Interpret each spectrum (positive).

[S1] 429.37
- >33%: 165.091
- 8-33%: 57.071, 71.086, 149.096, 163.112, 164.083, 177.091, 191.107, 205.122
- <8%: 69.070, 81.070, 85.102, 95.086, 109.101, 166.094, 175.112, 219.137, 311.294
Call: Fragments with one fitting formula: 163.112 C11H15O+, 149.096 C10H13O+, 95.086 C7H11+, 85.102 C6H13+, 81.070 C6H9+, 71.086 C5H11+, 69.070 C5H9+. Formula: undetermined. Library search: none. Retention 10.4 min.

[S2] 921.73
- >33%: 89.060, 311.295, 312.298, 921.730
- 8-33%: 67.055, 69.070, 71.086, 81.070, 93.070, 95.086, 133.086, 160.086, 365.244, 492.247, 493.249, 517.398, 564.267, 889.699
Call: Fragments with one fitting formula: 133.086 C6H13O3+, 95.086 C7H11+, 93.070 C7H9+, 89.060 C4H9O2+, 81.070 C6H9+, 71.086 C5H11+, 69.070 C5H9+, 67.055 C5H7+. Formula: undetermined. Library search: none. Retention 10.4 min.

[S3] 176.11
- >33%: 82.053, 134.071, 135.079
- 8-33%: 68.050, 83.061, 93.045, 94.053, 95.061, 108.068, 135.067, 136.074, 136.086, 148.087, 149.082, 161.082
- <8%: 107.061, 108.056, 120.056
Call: Formula: undetermined. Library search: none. Retention 10.4 min.

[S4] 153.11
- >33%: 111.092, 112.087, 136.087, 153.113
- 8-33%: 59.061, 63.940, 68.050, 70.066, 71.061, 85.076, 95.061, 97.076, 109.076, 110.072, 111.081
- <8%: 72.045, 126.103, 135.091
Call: Fragments with one fitting formula: 85.076 C4H9N2+, 71.061 C3H7N2+, 70.066 C4H8N+. Formula: undetermined. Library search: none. Retention 10.4 min.

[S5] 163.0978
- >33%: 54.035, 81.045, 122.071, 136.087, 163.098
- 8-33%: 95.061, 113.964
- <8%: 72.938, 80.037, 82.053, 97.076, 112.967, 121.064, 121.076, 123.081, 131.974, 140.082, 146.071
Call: Fragments with one fitting formula: 136.087 C7H10N3+, 123.081 C8H11O+, 122.071 C6H8N3+, 121.076 C7H9N2+, 95.061 C5H7N2+, 81.045 C4H5N2+. Formula: undetermined. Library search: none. Retention 10.4 min.

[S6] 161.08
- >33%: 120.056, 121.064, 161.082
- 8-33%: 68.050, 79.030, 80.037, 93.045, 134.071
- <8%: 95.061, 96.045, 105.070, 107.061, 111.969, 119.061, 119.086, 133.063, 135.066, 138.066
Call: Fragments with one fitting formula: 107.061 C6H7N2+, 96.045 C5H6NO+, 95.061 C5H7N2+, 93.045 C5H5N2+, 79.030 C4H3N2+. Formula: undetermined. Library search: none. Retention 10.4 min.

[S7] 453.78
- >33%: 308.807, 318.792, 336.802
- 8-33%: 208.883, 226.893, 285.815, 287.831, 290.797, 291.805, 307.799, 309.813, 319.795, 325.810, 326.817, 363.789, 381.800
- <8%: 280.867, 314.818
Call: Likely inorganic or metal-containing ion. Estimated probability 0.80. Retention 10.4 min.

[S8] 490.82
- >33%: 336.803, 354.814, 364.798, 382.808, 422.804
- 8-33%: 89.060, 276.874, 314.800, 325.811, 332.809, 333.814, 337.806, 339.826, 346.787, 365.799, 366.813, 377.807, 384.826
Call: Likely inorganic or metal-containing ion. Estimated probability 0.80. Retention 10.4 min.

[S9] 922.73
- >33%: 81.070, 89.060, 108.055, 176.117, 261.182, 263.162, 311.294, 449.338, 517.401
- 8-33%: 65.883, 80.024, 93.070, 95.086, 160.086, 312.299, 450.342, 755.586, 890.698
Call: Fragments with one fitting formula: 95.086 C7H11+, 93.070 C7H9+, 89.060 C4H9O2+, 81.070 C6H9+. Formula: undetermined. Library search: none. Retention 10.4 min.

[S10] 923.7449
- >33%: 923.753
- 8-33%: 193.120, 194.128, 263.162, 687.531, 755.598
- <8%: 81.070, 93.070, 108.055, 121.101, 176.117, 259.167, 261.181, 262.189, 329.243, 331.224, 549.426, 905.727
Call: Fragments with one fitting formula: 93.070 C7H9+, 81.070 C6H9+. Formula: undetermined. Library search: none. Retention 10.4 min.

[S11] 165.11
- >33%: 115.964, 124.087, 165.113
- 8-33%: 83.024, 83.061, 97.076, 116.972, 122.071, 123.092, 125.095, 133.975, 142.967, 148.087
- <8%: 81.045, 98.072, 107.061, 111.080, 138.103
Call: Fragments with one fitting formula: 98.072 C4H8N3+, 97.076 C5H9N2+, 83.061 C4H7N2+. Formula: undetermined. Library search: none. Retention 10.4 min.

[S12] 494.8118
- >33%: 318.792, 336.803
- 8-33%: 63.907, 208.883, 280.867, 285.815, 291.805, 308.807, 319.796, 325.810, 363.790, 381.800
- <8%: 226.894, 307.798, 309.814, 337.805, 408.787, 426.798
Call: Likely inorganic or metal-containing ion. Estimated probability 0.80. Retention 10.4 min.

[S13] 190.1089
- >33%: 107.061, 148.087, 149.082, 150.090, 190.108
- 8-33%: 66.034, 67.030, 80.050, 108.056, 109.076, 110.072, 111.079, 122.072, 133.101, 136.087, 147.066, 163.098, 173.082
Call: Fragments with one fitting formula: 173.082 C9H9N4+, 163.098 C8H11N4+, 148.087 C8H10N3+, 133.101 C10H13+, 122.072 C6H8N3+, 110.072 C5H8N3+, 109.076 C6H9N2+, 108.056 C5H6N3+, 107.061 C6H7N2+, 67.030 C3H3N2+. Formula: undetermined. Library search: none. Retention 10.4 min.

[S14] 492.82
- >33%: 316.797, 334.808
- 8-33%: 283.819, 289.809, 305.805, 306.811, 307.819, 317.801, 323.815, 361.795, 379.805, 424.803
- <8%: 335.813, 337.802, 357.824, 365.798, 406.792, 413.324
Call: Likely inorganic or metal-containing ion. Estimated probability 0.80. Retention 10.4 min.

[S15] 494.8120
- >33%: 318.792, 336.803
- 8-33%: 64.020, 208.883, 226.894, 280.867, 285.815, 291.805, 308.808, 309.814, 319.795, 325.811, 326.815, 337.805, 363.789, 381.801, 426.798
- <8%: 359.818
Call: Likely inorganic or metal-containing ion. Estimated probability 0.80. Retention 10.4 min.

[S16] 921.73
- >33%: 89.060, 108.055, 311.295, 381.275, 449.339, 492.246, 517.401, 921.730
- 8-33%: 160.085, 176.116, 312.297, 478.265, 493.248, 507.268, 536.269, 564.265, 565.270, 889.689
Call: Fragments with one fitting formula: 89.060 C4H9O2+. Formula: undetermined. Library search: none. Retention 10.5 min.

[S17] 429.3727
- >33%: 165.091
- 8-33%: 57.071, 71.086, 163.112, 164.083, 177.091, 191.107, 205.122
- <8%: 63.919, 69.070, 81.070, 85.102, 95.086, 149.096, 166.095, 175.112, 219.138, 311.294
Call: Fragments with one fitting formula: 163.112 C11H15O+, 149.096 C10H13O+, 95.086 C7H11+, 85.102 C6H13+, 71.086 C5H11+. Formula: undetermined. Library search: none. Retention 10.5 min.

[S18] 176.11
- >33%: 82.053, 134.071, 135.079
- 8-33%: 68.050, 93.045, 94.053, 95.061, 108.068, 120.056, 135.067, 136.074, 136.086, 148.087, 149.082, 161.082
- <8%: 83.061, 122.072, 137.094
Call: Formula: undetermined. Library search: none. Retention 10.5 min.

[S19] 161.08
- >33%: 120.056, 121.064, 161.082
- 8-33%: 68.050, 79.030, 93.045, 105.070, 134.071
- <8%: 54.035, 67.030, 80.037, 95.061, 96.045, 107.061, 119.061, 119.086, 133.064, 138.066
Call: Fragments with one fitting formula: 107.061 C6H7N2+, 96.045 C5H6NO+, 95.061 C5H7N2+, 93.045 C5H5N2+, 79.030 C4H3N2+, 67.030 C3H3N2+. Formula: undetermined. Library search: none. Retention 10.5 min.

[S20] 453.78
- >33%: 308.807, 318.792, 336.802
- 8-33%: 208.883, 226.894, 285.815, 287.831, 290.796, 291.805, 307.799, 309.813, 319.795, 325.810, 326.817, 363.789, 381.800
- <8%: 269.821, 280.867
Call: Likely inorganic or metal-containing ion. Estimated probability 0.80. Retention 10.5 min.

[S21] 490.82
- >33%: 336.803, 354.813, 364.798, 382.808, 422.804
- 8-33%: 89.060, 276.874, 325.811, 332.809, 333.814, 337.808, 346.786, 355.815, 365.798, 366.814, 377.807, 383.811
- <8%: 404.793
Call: Likely inorganic or metal-containing ion. Estimated probability 0.80. Retention 10.5 min.

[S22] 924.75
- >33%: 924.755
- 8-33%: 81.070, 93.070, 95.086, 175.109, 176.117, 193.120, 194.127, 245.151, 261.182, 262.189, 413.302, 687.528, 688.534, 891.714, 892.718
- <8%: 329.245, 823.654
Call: Fragments with one fitting formula: 95.086 C7H11+, 93.070 C7H9+, 81.070 C6H9+. Formula: undetermined. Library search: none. Retention 10.5 min.

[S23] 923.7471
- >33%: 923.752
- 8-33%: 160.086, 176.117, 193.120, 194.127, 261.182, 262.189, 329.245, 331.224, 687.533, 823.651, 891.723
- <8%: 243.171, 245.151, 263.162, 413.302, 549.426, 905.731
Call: Formula: undetermined. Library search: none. Retention 10.5 min.

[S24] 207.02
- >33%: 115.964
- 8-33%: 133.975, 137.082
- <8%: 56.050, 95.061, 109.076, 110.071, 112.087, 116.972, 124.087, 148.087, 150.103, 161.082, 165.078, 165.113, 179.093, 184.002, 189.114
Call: Formula: undetermined. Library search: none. Retention 10.5 min.

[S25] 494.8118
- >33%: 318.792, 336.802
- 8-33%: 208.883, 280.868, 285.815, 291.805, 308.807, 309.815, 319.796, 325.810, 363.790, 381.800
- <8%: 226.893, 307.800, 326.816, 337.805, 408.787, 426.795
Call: Likely inorganic or metal-containing ion. Estimated probability 0.80. Retention 10.5 min.

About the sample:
Organism or sample type: Euphorbiaceae
MS platform: Q-Exactive Plus
Preparation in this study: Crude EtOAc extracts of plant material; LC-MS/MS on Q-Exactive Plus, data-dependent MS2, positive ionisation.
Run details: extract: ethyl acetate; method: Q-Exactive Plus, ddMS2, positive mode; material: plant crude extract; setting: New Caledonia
Data set: New Caledonian Euphorbiaceae part2
Accession: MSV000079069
